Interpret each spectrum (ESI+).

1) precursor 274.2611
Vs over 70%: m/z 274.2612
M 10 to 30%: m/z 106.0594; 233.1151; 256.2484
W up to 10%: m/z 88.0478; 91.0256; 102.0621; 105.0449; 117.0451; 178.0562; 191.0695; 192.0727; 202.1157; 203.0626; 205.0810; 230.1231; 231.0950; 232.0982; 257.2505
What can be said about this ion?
No confident match or formula. Retention time: 443 s.

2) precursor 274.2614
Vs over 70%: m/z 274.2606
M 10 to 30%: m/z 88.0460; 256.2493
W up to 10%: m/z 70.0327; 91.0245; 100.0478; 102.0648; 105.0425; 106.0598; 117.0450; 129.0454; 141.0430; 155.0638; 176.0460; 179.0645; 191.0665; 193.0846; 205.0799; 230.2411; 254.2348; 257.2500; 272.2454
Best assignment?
Losses from the precursor: H2O to 256.2493. Retention time: 445 s.

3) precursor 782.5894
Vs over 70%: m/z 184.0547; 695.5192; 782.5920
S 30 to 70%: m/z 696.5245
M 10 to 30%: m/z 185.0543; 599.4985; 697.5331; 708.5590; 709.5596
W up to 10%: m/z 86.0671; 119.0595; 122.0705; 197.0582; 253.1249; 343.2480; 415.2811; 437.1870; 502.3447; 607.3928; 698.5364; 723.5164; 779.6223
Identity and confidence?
Fragments with one fitting formula: 122.0705 C6H8N3+, 119.0595 C7H7N2+. Retention time: 455 s.

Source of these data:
Instrument: impact HD
Sample metadata: run type: pooled QC
Dataset: Mount Pisgah Mushrooms 2019 Samples
Tags: Mushrooms, Mount Pisgah
